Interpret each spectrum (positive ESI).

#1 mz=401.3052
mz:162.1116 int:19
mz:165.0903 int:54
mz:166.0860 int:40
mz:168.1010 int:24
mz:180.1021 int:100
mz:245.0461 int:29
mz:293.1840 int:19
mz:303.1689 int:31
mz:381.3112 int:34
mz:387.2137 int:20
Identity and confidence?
Tentative composition C26H41O3+. Much of the strong signal is not assigned to this ion. Observed at 289 s.

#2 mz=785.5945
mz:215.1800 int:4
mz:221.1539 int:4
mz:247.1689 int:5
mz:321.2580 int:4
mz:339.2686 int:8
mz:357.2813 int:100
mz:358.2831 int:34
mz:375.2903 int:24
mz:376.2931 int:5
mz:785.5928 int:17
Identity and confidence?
The ion is C48H81O8+. Observed at 360 s.

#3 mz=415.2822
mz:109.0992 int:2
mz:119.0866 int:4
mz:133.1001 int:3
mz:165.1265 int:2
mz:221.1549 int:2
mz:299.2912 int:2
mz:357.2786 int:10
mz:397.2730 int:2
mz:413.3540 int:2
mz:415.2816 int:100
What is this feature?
Ion C24H40NaO4+, likely [M+Na]+ of C24H40O4; structure open. Observed at 363 s.
Assigned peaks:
- 415.2816: C24H40NaO4+ precursor
- 397.2730: C24H38NaO3+ (H2O lost)
- 221.1549: C14H21O2+
- 165.1265: C11H17O+
- 133.1001: C10H13+
- 119.0866: C9H11+
Structure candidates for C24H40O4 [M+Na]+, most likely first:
- CC(CCC(=O)O)C1CCC2C3CCC4CCCC(O)(O)C4(C)C3CCC12C 0.24
- 11beta,12beta-Dihydroxy-5beta-cholan-24-oic Acid, CC(CCC(=O)O)C1CCC2C3CCC4CCCCC4(C)C3C(O)C(O)C12C 0.10
- Deoxycholic acid, CC(CCC(=O)O)C1CCC2C3CCC4CC(O)CCC4(C)C3CC(O)C12C 0.08
- CC(CCC(=O)O)C1CCC2C3CCC4CC(O)CCC4(C)C3C(O)CC12C 0.06
- Isodeoxycholic acid, CC(CCC(=O)O)C1CCC2C3C(O)CC4CCCCC4(C)C3CC(O)C12C 0.05
- not listed 0.47

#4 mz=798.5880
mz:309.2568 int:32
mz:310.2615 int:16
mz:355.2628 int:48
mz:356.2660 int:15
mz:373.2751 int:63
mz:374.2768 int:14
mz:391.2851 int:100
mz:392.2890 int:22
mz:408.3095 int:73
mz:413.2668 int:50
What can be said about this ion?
Tentative composition C48H80NO8+. Another ion of the same compound would help confirm this. Observed at 338 s.
Assigned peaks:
- 413.2668: C26H37O4+
- 408.3095: C24H42NO4+
- 391.2851: C24H39O4+
- 373.2751: C24H37O3+
- 355.2628: C24H35O2+
- 309.2568: C23H33+

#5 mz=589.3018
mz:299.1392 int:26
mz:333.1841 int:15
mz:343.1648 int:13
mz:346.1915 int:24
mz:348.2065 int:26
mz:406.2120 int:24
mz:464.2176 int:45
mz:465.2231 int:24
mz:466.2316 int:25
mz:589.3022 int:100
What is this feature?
Ion C33H41N4O6+, likely [M+H]+ of C33H40N4O6; structure open. Class: Tetrapyrroles and derivatives. Observed at 280 s.
Assigned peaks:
- 589.3022: C33H41N4O6+ precursor
- 466.2316: C26H32N3O5+
- 465.2231: C26H31N3O5+•
- 464.2176: C26H30N3O5+
- 406.2120: C24H28N3O3+
- 348.2065: C22H26N3O+
- 346.1915: C22H24N3O+
- 343.1648: C19H23N2O4+
- 333.1841: C23H25O2+
- 299.1392: C17H19N2O3+
Structure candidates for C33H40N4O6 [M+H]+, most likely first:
- CC=C1C(=CC2=NC(=Cc3[nH]c(CC4NC(=O)C(CC)=C4C)c(C)c3CCC(=O)O)C(CCC(=O)O)=C2C)NC(=O)C1C (in silico) 0.13
- not listed 0.87

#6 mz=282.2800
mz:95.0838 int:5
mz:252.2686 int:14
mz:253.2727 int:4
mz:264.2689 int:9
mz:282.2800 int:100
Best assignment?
The ion is C18H36NO+. Observed at 369 s.
Assigned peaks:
- 282.2800: C18H36NO+ precursor
- 264.2689: C18H34N+ (H2O lost)
- 252.2686: C17H34N+ (CH2O lost)

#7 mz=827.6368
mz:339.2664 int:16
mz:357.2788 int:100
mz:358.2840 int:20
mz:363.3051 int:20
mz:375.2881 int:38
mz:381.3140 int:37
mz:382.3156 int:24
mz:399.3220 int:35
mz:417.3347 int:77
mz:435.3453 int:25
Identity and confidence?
Not annotated. Observed at 335 s.

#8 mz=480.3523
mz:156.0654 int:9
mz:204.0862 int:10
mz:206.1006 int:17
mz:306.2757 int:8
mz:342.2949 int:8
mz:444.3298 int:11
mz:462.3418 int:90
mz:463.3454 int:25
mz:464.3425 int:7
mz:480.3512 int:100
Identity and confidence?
Tentative composition C24H50NO8+. A better scan would help confirm this. Observed at 333 s.
Assigned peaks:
- 480.3512: C24H50NO8+ precursor
- 462.3418: C24H48NO7+ (H2O lost)
- 444.3298: C24H46NO6+ (2 H2O lost)
- 204.0862: C8H14NO5+
- 156.0654: C7H10NO3+

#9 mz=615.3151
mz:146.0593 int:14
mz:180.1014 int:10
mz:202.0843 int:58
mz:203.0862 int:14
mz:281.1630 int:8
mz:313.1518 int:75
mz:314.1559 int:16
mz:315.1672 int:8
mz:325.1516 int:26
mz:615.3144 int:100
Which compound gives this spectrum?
[M+Na]+ of C33H44N4O6, probably Urobilinogen, CCC1=C(C)C(Cc2[nH]c(Cc3[nH]c(CC4NC(=O)C(C)=C4CC)c(C)c3CCC(=O)O)c(CCC(=O)O)c2C)NC1=O. Observed at 322 s.
Assigned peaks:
- 615.3144: C33H44N4NaO6+ precursor
- 202.0843: C10H13NNaO2+
- 180.1014: C10H14NO2+
- 146.0593: C9H8NO+
Structure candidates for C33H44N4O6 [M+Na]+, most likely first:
- Urobilinogen, CCC1=C(C)C(Cc2[nH]c(Cc3[nH]c(CC4NC(=O)C(C)=C4CC)c(C)c3CCC(=O)O)c(CCC(=O)O)c2C)NC1=O 0.71
- CCC1=C(C)C(Cc2[nH]c(Cc3[nH]c(CC4NC(=O)C(CC)=C4C)c(C)c3CCC(=O)O)c(CCC(=O)O)c2C)NC1=O 0.08
- not listed 0.21

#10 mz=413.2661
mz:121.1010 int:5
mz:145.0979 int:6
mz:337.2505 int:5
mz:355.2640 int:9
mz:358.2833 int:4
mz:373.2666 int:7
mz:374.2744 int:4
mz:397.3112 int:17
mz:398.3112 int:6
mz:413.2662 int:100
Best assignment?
Ion C24H38NaO4+, likely [M+Na]+ of C24H38O4; structure open. Observed at 365 s.

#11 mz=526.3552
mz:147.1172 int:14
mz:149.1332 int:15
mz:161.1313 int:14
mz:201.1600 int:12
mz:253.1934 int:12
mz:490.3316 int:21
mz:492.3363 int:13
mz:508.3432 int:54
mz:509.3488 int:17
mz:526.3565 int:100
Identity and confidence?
Tentative composition C29H52NO5S+. Observed at 301 s.
Assigned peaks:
- 526.3565: C29H52NO5S+ precursor
- 508.3432: C29H50NO4S+ (H2O lost)
- 490.3316: C29H48NO3S+ (2 H2O lost)
- 253.1934: C19H25+
- 161.1313: C12H17+
- 149.1332: C11H17+
- 147.1172: C11H15+

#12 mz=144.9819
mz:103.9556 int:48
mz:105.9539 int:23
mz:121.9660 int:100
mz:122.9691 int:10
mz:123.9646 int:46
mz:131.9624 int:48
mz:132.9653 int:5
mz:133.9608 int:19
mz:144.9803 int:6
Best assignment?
Reads as inorganic or metal-containing ion. Observed at 373 s.

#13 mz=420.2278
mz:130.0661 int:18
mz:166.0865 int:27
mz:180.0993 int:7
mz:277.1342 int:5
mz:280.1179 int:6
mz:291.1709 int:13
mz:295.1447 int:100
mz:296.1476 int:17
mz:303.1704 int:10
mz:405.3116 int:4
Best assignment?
Tentative composition C25H30N3O3+. Observed at 306 s.
Assigned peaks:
- 303.1704: C17H23N2O3+
- 295.1447: C18H19N2O2+
- 291.1709: C16H23N2O3+
- 277.1342: C18H17N2O+
- 166.0865: C9H12NO2+
- 130.0661: C9H8N+

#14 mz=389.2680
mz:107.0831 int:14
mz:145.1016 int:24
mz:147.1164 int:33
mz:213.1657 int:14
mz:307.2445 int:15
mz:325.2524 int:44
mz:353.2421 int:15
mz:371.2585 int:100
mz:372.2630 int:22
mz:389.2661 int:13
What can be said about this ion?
[M+H]+ of C24H36O4; a weak lead is 3,12-Diketocholanic acid, CC(CCC(=O)O)C1CCC2C3CCC4CC(=O)CCC4(C)C3CC(=O)C12C or something close to it. Observed at 344 s.
Assigned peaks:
- 389.2661: C24H37O4+ precursor
- 371.2585: C24H35O3+ (H2O lost)
- 325.2524: C23H33O+ (CH2O2 + H2O lost)
- 147.1164: C11H15+
- 145.1016: C11H13+
Structure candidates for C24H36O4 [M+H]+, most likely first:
- 3,12-Diketocholanic acid, CC(CCC(=O)O)C1CCC2C3CCC4CC(=O)CCC4(C)C3CC(=O)C12C 0.32
- 7,12-Dioxo-5beta-cholan-24-oic acid, CC(CCC(=O)O)C1CCC2C3C(=O)CC4CCCCC4(C)C3CC(=O)C12C 0.05
- not listed 0.63

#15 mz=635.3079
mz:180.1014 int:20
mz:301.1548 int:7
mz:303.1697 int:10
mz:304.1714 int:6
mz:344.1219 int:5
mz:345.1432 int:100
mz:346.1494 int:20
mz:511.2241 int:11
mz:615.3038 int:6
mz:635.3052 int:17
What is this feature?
Ion C34H43N4O8+, likely [M+H]+ of C34H42N4O8; structure open. Observed at 306 s.
Assigned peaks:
- 635.3052: C34H43N4O8+ precursor
- 511.2241: C31H31N2O5+
- 345.1432: C18H21N2O5+
- 344.1219: C17H18N3O5+
- 304.1714: C21H22NO+
- 303.1697: C17H23N2O3+
- 301.1548: C17H21N2O3+
- 180.1014: C10H14NO2+

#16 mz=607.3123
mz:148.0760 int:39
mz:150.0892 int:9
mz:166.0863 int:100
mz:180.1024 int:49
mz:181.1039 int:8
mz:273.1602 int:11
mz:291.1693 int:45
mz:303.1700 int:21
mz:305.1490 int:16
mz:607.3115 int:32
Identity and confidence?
Ion C33H43N4O7+, likely [M+H]+ of C33H42N4O7; structure open. Class: Tetrapyrroles and derivatives. Observed at 290 s.
Assigned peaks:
- 607.3115: C33H43N4O7+ precursor
- 305.1490: C16H21N2O4+
- 303.1700: C17H23N2O3+
- 291.1693: C16H23N2O3+
- 273.1602: C16H21N2O2+
- 180.1024: C10H14NO2+
- 166.0863: C9H12NO2+
- 148.0760: C9H10NO+

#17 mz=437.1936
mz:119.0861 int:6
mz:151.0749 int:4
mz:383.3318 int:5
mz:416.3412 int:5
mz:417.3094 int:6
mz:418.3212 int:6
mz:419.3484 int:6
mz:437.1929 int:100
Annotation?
Tentative composition C24H30NaO6+. A better scan would help confirm this. Observed at 347 s.

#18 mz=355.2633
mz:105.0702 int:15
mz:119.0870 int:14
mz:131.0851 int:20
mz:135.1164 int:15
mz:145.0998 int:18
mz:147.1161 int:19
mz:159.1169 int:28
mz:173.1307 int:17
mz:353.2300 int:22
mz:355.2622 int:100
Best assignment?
Small ions: 159.1169 C12H15+, 135.1164 C10H15+, 131.0851 C10H11+, 105.0702 C8H9+. Observed at 285 s.

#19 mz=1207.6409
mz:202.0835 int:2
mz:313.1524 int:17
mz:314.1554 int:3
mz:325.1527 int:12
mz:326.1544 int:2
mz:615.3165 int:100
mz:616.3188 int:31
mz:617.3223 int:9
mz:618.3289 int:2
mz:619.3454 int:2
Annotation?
The ion is C66H88N8NaO12+. Much of the strong signal is not assigned to this ion. Observed at 324 s.

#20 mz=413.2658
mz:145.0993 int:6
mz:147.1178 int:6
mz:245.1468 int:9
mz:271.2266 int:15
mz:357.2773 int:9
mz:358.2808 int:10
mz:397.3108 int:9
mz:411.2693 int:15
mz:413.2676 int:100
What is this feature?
Tentative composition C24H38NaO4+. Observed at 326 s.

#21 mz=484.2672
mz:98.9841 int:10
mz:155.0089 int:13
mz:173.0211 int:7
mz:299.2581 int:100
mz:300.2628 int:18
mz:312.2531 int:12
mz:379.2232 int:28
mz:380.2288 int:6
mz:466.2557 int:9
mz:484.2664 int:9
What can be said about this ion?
Tentatively the lipid LPS 15:0 (C21H42NO9P, [M+H]+). Observed at 354 s.
Assigned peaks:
- 484.2664: C21H43NO9P+ precursor
- 466.2557: C21H41NO8P+ (H2O lost)
- 379.2232: C18H36O6P+
- 312.2531: C18H34NO3+
- 299.2581: C18H35O3+
- 173.0211: C3H10O6P+
- 98.9841: H4O4P+

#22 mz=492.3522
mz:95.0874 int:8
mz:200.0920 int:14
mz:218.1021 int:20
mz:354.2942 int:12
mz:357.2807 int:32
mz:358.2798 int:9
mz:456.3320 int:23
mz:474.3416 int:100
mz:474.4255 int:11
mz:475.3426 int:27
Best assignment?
Precursor loses H2O to 474.3416, 2 H2O to 456.3320. Observed at 363 s.

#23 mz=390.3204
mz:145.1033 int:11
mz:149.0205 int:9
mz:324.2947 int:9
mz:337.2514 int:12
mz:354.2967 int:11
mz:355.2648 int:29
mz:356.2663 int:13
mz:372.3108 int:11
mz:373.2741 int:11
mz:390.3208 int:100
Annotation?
Tentative composition C21H44NO5+. A better scan would help confirm this. Observed at 366 s.

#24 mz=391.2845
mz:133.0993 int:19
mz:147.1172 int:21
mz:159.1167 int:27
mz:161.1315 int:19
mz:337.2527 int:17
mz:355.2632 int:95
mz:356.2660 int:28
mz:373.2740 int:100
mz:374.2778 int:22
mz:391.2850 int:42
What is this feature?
[M+H-H2O]+ of C24H40O5; a weak lead is cholic acid, CC(CCC(=O)O)C1CCC2C3C(O)CC4CC(O)CCC4(C)C3CC(O)C12C or something close to it. Class: Steroids and steroid derivatives. Observed at 327 s.
Assigned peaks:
- 391.2850: C24H39O4+ precursor
- 373.2740: C24H37O3+ (H2O lost)
- 355.2632: C24H35O2+ (2 H2O lost)
- 337.2527: C24H33O+ (3 H2O lost)
- 161.1315: C12H17+
- 159.1167: C12H15+
- 147.1172: C11H15+
Structure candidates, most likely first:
- 3beta-Hydroxy-11-oxo-5beta-cholan-24-oic Acid, CC(CCC(=O)O)C1CCC2C3CCC4CC(O)CCC4(C)C3C(=O)CC12C as [M+H]+ 0.06
- cholic acid, CC(CCC(=O)O)C1CCC2C3C(O)CC4CC(O)CCC4(C)C3CC(O)C12C as [M+H-H2O]+ 0.04
- 3a,7k-chenodeoxy-cholic-acid, CC(CCC(=O)O)C1CCC2C3C(=O)CC4CC(O)CCC4(C)C3CCC12C as [M+H]+ 0.04
- not listed 0.86

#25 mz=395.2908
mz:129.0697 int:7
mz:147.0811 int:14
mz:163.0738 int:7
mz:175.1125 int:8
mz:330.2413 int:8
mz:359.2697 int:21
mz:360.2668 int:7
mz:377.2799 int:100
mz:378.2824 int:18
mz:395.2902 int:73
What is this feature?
Tentative composition C22H39N2O4+. Another ion of the same compound would help confirm this. Observed at 287 s.
Assigned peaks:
- 395.2902: C22H39N2O4+ precursor
- 377.2799: C22H37N2O3+ (H2O lost)
- 359.2697: C22H35N2O2+ (2 H2O lost)
- 330.2413: C21H32NO2+ (CH7NO2 lost)
- 175.1125: C12H15O+
- 147.0811: C10H11O+
- 129.0697: C10H9+

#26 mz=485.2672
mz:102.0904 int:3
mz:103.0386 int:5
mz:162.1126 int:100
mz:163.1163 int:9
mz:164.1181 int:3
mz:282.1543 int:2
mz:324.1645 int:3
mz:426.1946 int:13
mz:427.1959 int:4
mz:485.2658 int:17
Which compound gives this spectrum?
Precursor loses C3H9N to 426.1946. Small ions: 103.0386 C4H7O3+. Observed at 318 s.

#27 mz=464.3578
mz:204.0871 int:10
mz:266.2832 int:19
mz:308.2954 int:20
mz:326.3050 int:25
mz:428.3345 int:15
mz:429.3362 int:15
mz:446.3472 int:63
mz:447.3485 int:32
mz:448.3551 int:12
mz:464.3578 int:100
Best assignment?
Ion C24H50NO7+, likely [M+H]+ of C24H49NO7; structure open. Observed at 355 s.
Assigned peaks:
- 464.3578: C24H50NO7+ precursor
- 446.3472: C24H48NO6+ (H2O lost)
- 428.3345: C24H46NO5+ (2 H2O lost)
- 326.3050: C20H40NO2+
- 266.2832: C18H36N+
- 204.0871: C8H14NO5+
Structure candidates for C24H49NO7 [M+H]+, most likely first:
- CCCCCCCCCCCCCCCC(O)C(N)C(O)C1OC(CO)C(O)C(O)C1O 0.31
- CCCCCCCCCCCCCCCC(O)C(CO)NC(C=O)C(O)C(O)C(O)CO (in silico) 0.03
- not listed 0.66

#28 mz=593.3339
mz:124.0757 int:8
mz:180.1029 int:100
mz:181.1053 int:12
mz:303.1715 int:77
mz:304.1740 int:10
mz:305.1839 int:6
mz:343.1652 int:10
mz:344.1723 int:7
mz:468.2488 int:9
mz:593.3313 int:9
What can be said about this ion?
[M+H]+ of C33H44N4O6; best candidate, uncertain: Urobilinogen, CCC1=C(C)C(Cc2[nH]c(Cc3[nH]c(CC4NC(=O)C(C)=C4CC)c(C)c3CCC(=O)O)c(CCC(=O)O)c2C)NC1=O. Class: Tetrapyrroles and derivatives. Observed at 319 s.
Assigned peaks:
- 593.3313: C33H45N4O6+ precursor
- 468.2488: C26H34N3O5+
- 343.1652: C19H23N2O4+
- 303.1715: C17H23N2O3+
- 180.1029: C10H14NO2+
- 124.0757: C7H10NO+
Structure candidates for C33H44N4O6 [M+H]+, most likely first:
- Urobilinogen, CCC1=C(C)C(Cc2[nH]c(Cc3[nH]c(CC4NC(=O)C(C)=C4CC)c(C)c3CCC(=O)O)c(CCC(=O)O)c2C)NC1=O 0.65
- CCC1=C(C)C(Cc2[nH]c(Cc3[nH]c(CC4NC(=O)C(CC)=C4C)c(C)c3CCC(=O)O)c(CCC(=O)O)c2C)NC1=O 0.06
- not listed 0.29

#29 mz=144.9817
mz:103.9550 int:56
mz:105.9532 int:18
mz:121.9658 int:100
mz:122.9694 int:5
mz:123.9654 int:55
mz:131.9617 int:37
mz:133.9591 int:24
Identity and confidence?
Reads as inorganic or metal-containing ion. Observed at 331 s.

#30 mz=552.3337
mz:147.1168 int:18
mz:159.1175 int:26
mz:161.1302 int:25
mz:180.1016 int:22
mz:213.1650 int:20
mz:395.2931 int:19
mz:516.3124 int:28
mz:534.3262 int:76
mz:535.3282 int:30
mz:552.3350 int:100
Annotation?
Tentative composition C30H50NO6S+. A better scan would help confirm this. Observed at 308 s.
Assigned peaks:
- 552.3350: C30H50NO6S+ precursor
- 534.3262: C30H48NO5S+ (H2O lost)
- 516.3124: C30H46NO4S+ (2 H2O lost)
- 395.2931: C27H39O2+
- 213.1650: C16H21+
- 180.1016: C10H14NO2+
- 159.1175: C12H15+
- 147.1168: C11H15+

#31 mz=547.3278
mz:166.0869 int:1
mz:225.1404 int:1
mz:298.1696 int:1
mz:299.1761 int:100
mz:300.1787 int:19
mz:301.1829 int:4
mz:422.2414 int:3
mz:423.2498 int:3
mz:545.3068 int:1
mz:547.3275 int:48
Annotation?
Ion C32H43N4O4+, likely [M+H]+ of C32H42N4O4; structure open. Observed at 278 s.
Assigned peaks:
- 547.3275: C32H43N4O4+ precursor
- 299.1761: C18H23N2O2+

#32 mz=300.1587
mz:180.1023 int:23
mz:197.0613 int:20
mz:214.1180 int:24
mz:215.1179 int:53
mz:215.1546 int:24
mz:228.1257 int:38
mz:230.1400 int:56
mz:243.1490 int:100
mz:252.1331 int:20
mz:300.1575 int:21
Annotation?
The ion is C18H22NO3+. A better scan would help confirm this. Much of the strong signal is not assigned to this ion. Observed at 295 s.

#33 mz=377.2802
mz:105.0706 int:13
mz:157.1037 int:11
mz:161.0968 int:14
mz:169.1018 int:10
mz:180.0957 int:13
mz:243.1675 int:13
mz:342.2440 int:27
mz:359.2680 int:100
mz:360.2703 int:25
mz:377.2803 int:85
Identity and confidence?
Tentative composition C22H37N2O3+. Observed at 280 s.
Assigned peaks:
- 377.2803: C22H37N2O3+ precursor
- 359.2680: C22H35N2O2+ (H2O lost)
- 342.2440: C22H32NO2+ (H2O + NH3 lost)
- 169.1018: C13H13+
- 161.0968: C11H13O+
- 105.0706: C8H9+
Structure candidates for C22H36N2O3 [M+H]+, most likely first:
- CC(=NO)C1CCC2C3CCC4CC(=NO)CCC4(C)C3C(C)(O)CC12C 0.10
- not listed 0.90

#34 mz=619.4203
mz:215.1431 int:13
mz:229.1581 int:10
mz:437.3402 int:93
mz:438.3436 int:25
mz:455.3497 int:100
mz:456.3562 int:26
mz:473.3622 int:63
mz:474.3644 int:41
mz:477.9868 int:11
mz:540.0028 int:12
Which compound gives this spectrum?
Ion C36H59O8+, likely [M+H]+ of C36H58O8; structure open. Observed at 340 s.
Assigned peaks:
- 473.3622: C30H49O4+
- 456.3562: C30H48O3+•
- 455.3497: C30H47O3+
- 437.3402: C30H45O2+
- 229.1581: C16H21O+
- 215.1431: C15H19O+

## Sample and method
Organism or sample type: Homo sapiens
MS platform: maXis
Study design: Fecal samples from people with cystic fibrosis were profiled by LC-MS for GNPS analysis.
This injection: material: feces; clinical group: cystic fibrosis
Project: CF Fecal study
